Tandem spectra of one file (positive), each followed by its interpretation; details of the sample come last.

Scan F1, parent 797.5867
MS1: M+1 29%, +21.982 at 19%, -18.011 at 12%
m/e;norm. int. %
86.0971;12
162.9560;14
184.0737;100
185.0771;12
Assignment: Ion formula probably C45H83NO8P+. Retention time: 612 s. Energy setting: 27.5.

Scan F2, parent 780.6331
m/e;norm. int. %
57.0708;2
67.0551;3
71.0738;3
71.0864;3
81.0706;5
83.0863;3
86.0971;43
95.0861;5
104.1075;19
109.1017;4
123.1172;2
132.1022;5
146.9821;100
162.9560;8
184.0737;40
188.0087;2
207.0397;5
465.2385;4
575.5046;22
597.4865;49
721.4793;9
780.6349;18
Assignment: By mass alone: 104.1075 C5H14NO+, 86.0971 C5H12N+, 81.0706 C6H9+. Often a marker: 104.1075 (choline); isomers are possible. The spectrum may be mixed. Retention time: 637 s. Energy setting: 27.5.

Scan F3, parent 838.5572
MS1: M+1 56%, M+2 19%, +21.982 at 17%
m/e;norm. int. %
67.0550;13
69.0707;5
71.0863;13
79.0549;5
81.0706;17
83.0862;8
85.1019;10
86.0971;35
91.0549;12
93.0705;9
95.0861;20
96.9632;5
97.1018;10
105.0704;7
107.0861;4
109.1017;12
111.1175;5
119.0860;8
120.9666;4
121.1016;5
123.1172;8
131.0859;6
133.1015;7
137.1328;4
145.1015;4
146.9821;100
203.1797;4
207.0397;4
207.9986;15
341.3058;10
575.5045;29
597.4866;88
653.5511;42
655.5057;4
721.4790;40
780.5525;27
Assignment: By mass alone: 133.1015 C10H13+, 131.0859 C10H11+, 123.1172 C9H15+, 121.1016 C9H13+, 119.0860 C9H11+, 109.1017 C8H13+, 105.0704 C8H9+, 97.1018 C7H13+, 95.0861 C7H11+, 93.0705 C7H9+, 91.0549 C7H7+, 86.0971 C5H12N+, 85.1019 C6H13+, 83.0862 C6H11+, 81.0706 C6H9+, 71.0863 C5H11+, 67.0550 C5H7+. Often a marker: 86.0971 (leucine or isoleucine immonium); isomers are possible. Retention time: 605 s. Energy setting: 27.5.

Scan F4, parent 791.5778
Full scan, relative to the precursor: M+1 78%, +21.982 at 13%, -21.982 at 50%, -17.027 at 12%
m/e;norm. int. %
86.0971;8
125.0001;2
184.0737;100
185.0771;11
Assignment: Probably PC O-38:7, C46H80NO7P, as [M+H]+. The selected precursor is its M+1 isotope peak. Retention time: 597 s. Energy setting: 27.5.

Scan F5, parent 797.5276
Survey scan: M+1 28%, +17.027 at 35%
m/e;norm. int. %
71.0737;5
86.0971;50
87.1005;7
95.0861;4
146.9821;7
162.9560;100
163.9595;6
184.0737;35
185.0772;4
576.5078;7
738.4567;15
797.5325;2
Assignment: Precursor loses C3H9N to 738.4567. By mass alone: 86.0971 C5H12N+. Retention time: 599 s. Energy setting: 27.5.

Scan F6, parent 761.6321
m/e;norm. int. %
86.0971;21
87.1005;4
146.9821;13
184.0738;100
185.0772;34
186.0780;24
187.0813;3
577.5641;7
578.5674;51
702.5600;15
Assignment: By mass alone: 86.0971 C5H12N+. The spectrum may be mixed. Retention time: 588 s. Energy setting: 27.5.

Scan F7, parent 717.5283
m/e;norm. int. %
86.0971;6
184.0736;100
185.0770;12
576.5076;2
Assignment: Ion formula probably C39H75NO8P+. The spectrum may be mixed. Retention time: 629 s. Energy setting: 27.5.

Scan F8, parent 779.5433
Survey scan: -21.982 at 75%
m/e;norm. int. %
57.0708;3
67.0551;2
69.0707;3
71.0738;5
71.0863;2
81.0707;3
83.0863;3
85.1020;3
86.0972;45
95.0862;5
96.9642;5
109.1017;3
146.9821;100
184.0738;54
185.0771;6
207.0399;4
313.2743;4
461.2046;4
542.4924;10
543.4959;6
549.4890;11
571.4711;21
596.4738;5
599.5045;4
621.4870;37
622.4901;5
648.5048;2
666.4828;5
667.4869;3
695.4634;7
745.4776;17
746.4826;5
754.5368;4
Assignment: Reads as multiply charged ion. Another ion of the same compound would help confirm this. Retention time: 588 s. Energy setting: 27.5.

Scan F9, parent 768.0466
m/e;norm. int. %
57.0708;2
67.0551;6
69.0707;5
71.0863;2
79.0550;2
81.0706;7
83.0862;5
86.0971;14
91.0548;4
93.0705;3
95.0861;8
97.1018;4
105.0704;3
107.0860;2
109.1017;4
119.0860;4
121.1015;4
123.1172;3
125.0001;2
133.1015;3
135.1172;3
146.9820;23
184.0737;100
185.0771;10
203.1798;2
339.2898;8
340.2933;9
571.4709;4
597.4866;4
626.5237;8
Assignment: By mass alone: 95.0861 C7H11+, 86.0971 C5H12N+, 81.0706 C6H9+. The spectrum may be mixed. Retention time: 602 s. Energy setting: 27.5.

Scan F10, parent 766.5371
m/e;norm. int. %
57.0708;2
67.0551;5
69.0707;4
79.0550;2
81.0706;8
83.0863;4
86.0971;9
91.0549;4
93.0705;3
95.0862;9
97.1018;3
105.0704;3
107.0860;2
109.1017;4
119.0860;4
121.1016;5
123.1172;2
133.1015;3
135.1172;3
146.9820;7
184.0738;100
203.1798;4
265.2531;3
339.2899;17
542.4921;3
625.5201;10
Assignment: By mass alone: 95.0862 C7H11+, 86.0971 C5H12N+, 81.0706 C6H9+. The spectrum may be mixed. Retention time: 599 s. Energy setting: 27.5.

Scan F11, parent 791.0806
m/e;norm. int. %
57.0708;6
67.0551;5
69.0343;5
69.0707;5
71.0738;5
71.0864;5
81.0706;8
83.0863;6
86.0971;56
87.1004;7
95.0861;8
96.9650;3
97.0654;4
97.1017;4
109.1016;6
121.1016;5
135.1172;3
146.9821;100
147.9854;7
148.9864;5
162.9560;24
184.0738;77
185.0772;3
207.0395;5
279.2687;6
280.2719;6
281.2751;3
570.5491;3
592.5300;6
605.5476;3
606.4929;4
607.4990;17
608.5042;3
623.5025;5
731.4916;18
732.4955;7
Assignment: By mass alone: 109.1016 C8H13+, 95.0861 C7H11+, 86.0971 C5H12N+, 83.0863 C6H11+, 81.0706 C6H9+. The spectrum may be mixed. Retention time: 627 s. Energy setting: 27.5.

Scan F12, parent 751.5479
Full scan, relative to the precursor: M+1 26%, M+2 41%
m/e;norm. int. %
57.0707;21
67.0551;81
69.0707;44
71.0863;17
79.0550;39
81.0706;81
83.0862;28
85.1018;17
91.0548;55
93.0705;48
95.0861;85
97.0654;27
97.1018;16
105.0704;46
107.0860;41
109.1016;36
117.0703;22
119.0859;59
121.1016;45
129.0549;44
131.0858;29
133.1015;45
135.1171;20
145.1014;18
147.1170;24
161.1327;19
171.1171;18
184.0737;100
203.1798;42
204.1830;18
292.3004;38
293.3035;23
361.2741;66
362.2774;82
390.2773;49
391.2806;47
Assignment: Ion formula C43H77NO7P+; adduct and structure open. The selected precursor is its M+1 isotope peak. Retention time: 634 s. Energy setting: 27.5.

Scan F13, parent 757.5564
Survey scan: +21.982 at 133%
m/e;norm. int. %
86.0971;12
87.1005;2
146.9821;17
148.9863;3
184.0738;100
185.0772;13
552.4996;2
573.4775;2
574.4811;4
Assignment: Probably PC 34:3, C42H78NO8P, as [M+H]+. The selected precursor is its M+1 isotope peak. Retention time: 588 s. Energy setting: 27.5.

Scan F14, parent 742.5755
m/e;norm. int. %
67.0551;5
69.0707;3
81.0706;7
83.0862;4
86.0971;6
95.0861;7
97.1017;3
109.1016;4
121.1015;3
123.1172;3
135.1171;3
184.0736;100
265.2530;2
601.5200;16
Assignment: Ion C42H81NO7P+, likely [M+H]+ of C42H80NO7P; structure open. The spectrum may be mixed. Retention time: 619 s. Energy setting: 27.5.
Peaks: m/z 67.0551 C5H7+; m/z 81.0706 C6H9+; m/z 86.0971 C5H12N+; m/z 95.0861 C7H11+; m/z 109.1016 C8H13+; m/z 184.0736 C5H15NO4P+; m/z 601.5200 C39H69O4+

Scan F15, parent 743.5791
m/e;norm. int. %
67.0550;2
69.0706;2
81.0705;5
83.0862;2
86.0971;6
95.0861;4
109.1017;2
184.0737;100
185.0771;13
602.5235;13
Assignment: [M+H]+ of PC O-34:3, C42H80NO7P. The selected precursor is its M+1 isotope peak. The spectrum may be mixed. Retention time: 620 s. Energy setting: 27.5.

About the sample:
Organism or sample type: Homo sapiens
MS platform: Thermo Q Exactive Orbitrap
Clinical group: healthy
Material: adipose tissue
Extract: acetonitrile phase (polar lipids)
This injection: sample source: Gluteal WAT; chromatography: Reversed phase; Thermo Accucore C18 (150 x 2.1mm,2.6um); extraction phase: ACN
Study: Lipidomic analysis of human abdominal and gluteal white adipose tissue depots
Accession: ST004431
